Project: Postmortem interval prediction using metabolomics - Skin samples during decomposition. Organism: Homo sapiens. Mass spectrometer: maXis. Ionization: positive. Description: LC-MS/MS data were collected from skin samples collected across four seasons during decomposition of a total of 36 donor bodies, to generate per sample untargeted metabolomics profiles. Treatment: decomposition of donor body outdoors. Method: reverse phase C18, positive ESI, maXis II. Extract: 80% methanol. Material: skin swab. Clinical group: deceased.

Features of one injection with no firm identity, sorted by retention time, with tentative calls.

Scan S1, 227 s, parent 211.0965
83.0897,5|105.0335,47 C7H5O+ benzoyl|123.1172,3|133.0538,3|148.9860,3|
149.0600,100 C9H9O2+ (piece *CCOC(=O)c1ccccc1)|150.0667,20|193.1625,6|211.0964,9 precursor
What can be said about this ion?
[M+H]+ of C11H14O4, probably 2-(2-Hydroxyethoxy)ethyl benzoate, O=C(OCCOCCO)c1ccccc1.
Possible structures for C11H14O4 [M+H]+ (probability): 0.74 2-(2-Hydroxyethoxy)ethyl benzoate, O=C(OCCOCCO)c1ccccc1; 0.26 other

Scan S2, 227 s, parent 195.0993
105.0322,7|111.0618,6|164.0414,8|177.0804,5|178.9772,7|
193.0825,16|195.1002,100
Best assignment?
Composition C11H15O3+; not identified further. This scan alone may not settle the call.

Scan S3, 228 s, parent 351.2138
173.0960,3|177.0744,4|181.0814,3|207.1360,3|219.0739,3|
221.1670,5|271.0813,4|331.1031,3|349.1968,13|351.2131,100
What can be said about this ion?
Best ion formula, uncertain: C20H31O5+. This scan alone may not settle the call.

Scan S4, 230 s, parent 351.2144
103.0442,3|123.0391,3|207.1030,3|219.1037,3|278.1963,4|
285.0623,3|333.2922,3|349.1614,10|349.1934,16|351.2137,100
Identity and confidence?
Best ion formula, uncertain: C18H32NaO5+. This scan alone may not settle the call.

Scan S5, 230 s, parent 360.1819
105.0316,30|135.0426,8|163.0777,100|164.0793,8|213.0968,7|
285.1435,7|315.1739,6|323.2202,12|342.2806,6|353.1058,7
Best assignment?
Composition C20H26NO5+; not identified further. This scan alone may not settle the call. Much of the strong signal is not assigned to this ion.

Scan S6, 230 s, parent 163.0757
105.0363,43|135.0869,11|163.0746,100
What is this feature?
Composition C10H11O2+; not identified further. This scan alone may not settle the call.

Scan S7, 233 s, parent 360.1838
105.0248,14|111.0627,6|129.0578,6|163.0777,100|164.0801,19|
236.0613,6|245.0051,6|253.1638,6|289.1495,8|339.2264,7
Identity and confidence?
Best ion formula, uncertain: C20H26NO5+. This scan alone may not settle the call. Much of the strong signal is not assigned to this ion.

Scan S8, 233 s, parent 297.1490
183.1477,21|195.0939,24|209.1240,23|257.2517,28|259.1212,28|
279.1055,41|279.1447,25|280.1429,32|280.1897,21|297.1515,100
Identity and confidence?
Best ion formula, uncertain: C19H21O3+. This scan alone may not settle the call. Much of the strong signal is not assigned to this ion.

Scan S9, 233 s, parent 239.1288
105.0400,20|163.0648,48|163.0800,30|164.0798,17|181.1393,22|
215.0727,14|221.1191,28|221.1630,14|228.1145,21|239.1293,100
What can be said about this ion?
Best ion formula, uncertain: C13H19O4+. This scan alone may not settle the call.

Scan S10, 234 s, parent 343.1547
105.0338,31 C7H5O+|106.0385,6|163.0757,100 C10H11O2+|164.0666,12|164.0835,23|
169.0664,5 C12H9O+|181.0466,6|281.1692,6|291.1927,6|341.0546,6
Identity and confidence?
Tentatively Di(propylene glycol) dibenzoate, CC(COCC(C)OC(=O)c1ccccc1)OC(=O)c1ccccc1 or a related isomer (C20H22O5, [M+H]+). This scan alone may not settle the call.
Possible structures for C20H22O5 [M+H]+ (probability): 0.39 Di(propylene glycol) dibenzoate, CC(COCC(C)OC(=O)c1ccccc1)OC(=O)c1ccccc1; 0.05 3-(3-benzoyloxypropoxy)propyl benzoate, O=C(OCCCOCCCOC(=O)c1ccccc1)c1ccccc1; 0.04 2-(2-benzoyloxypropoxy)propyl benzoate, CC(COC(=O)c1ccccc1)OCC(C)OC(=O)c1ccccc1; 0.52 other

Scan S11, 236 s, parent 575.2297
261.0530,6|261.1087,37 C13H18NaO4+|262.1178,10|337.0093,3|337.0420,8|
337.1025,100 C18H18NaO5+|338.0628,4|338.1082,35|365.1322,32 C20H22NaO5+|366.1420,16
Best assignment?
Best ion formula, uncertain: C31H36NaO9+. This scan alone may not settle the call.

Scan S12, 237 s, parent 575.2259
261.1077,33 C13H18NaO4+|262.1174,5|337.1042,100|338.1085,21|365.1353,8
Annotation?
Best ion formula, uncertain: C31H36NaO9+.

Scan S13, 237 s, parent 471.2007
233.0824,30 C13H13O4+|234.0832,6|261.1096,100|262.1114,11
What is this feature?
Likely formula C24H32O8 ([M+Na]+, ion C24H32NaO8+).

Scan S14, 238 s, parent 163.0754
92.0566,2|93.0357,3|105.0338,26 C7H5O+ loss of C3H6O|106.0354,4|107.0700,2|
120.0767,3|131.0266,2|145.0427,5|163.0745,100 precursor
What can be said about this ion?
Best ion formula, uncertain: C10H11O2+. May be an in-source fragment.

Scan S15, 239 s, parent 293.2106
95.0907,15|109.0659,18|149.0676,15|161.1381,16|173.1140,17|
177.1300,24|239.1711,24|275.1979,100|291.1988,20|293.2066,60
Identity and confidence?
Formula candidates: C18H29O3+ 0.63. Under C18H29O3+: assigned ions: 275.1979 C18H27O2+, 109.0659 C7H9O+. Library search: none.

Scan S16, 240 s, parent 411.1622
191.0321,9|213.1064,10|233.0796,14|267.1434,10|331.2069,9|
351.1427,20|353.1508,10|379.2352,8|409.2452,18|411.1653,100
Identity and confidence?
Precursor loses C2H4O2 to 351.1427, SO3 to 331.2069. No formula scored well. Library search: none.

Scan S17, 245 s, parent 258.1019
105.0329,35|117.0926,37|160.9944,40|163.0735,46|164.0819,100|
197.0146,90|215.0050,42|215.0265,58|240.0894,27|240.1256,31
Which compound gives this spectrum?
Fragments with one fitting formula: 117.0926 C6H13O2+. No formula scored well. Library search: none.

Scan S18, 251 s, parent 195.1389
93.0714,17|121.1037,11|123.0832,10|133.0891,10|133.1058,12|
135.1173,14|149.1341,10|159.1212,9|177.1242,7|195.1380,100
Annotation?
Best ion formula, uncertain: C12H19O2+.

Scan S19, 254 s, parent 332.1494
121.1057,7|149.0597,100 C9H9O2+|150.0651,9|163.1562,8|181.1588,10|
190.1114,5|199.1785,20|280.2285,8|281.2473,5|315.1301,6
Which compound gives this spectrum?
Best ion formula, uncertain: C18H22NO5+.

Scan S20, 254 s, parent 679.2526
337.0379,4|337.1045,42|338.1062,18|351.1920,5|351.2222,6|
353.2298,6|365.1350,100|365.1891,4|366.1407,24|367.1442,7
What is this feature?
Formula candidates: C28H43N2O17+ 0.09. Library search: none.

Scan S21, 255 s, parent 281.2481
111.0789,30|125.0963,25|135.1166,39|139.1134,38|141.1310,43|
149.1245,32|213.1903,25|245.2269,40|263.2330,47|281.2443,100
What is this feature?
Precursor loses 2 H2O to 245.2269. Fragments with one fitting formula: 139.1134 C9H15O+. No formula scored well. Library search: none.

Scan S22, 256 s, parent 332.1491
105.0376,6|149.0227,10 C8H5O3+|149.0609,100 C9H9O2+|150.0665,7|181.1597,6|
199.1680,5|279.1953,5|279.2320,9|280.2240,5|315.1244,5 C18H19O5+ loss of NH3
Identity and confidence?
Best ion formula, uncertain: C18H22NO5+.

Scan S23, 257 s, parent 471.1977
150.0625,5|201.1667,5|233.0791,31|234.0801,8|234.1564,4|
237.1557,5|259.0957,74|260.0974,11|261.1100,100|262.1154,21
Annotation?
Likely formula C24H32O8 ([M+Na]+, ion C24H32NaO8+). This scan alone may not settle the call.

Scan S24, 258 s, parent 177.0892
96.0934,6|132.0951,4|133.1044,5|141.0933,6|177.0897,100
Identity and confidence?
Composition C9H14NaO2+; not identified further. Another ion of the same compound would help confirm this.

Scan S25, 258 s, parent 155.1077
93.0754,4|95.0511,4|95.0863,13 C7H11+ loss of C2H4O2|109.0676,6|109.1020,100 C8H13+ loss of CH2O2|
110.1045,9|137.0958,23 C9H13O+ loss of H2O|138.0942,5|155.1050,44 precursor
Best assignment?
Likely formula C9H14O2 ([M+H]+, ion C9H15O2+). This scan alone may not settle the call.
Possible structures for C9H14O2 [M+H]+ (probability): 0.34 4-methyl-2-propan-2-yl-2,3-dihydropyran-6-one, CC1=CC(=O)OC(C(C)C)C1; 0.14 2-nonen-4-olide, CCCCCC1C=CC(=O)O1; 0.03 2-butan-2-yl-2,3-dihydropyran-6-one, CCC(C)C1CC=CC(=O)O1; 0.03 2-butyl-3-methyl-2H-furan-5-one, CCCCC1OC(=O)C=C1C; 0.03 2-(3-methylcyclohexen-1-yl)acetic acid, CC1C=C(CC(=O)O)CCC1; 0.43 other

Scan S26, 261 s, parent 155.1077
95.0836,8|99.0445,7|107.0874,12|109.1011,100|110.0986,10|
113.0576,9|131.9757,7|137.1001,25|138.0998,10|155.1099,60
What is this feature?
Formula candidates: C9H15O2+ 0.67. Under C9H15O2+: fragment formulas: 109.1011 C8H13+, 99.0445 C5H7O2+. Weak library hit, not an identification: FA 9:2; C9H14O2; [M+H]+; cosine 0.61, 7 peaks.

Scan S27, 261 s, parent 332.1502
105.0403,6|147.1149,6|149.0127,7|149.0611,100 C9H9O2+|150.0610,12|
177.0932,6|189.1108,5 C9H17O4+|279.2279,5|293.1685,5|297.2488,7
Annotation?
Likely formula C18H18O5 ([M+NH4]+, ion C18H22NO5+). This scan alone may not settle the call.
Possible structures for C18H18O5 [M+NH4]+ (probability): 0.43 Diethylene glycol dibenzoate, O=C(OCCOCCOC(=O)c1ccccc1)c1ccccc1; 0.57 other

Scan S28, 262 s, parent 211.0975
85.1024,5|99.0348,4|99.0837,6|105.0327,35 C7H5O+ benzoyl|106.0380,8|
109.1020,5 C8H13+|137.1027,5|149.0602,100 C9H9O2+ (piece *CCOC(=O)c1ccccc1)|157.1070,4|195.1312,8
Best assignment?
[M+H]+ of C11H14O4, probably 2-(2-Hydroxyethoxy)ethyl benzoate, O=C(OCCOCCO)c1ccccc1. This scan alone may not settle the call.
Possible structures for C11H14O4 [M+H]+ (probability): 0.77 2-(2-Hydroxyethoxy)ethyl benzoate, O=C(OCCOCCO)c1ccccc1; 0.23 other

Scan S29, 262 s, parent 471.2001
133.1078,8|175.1453,7|233.0783,29 C11H14NaO4+|234.0856,9|261.0674,13|
261.1071,100 C13H18NaO4+|262.1195,25|263.0988,6|375.2013,6|375.7602,7
Best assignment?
Likely formula C24H32O8 ([M+Na]+, ion C24H32NaO8+). This scan alone may not settle the call.

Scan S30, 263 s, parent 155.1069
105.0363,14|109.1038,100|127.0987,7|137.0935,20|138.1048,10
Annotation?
Best ion formula, uncertain: C9H15O2+.
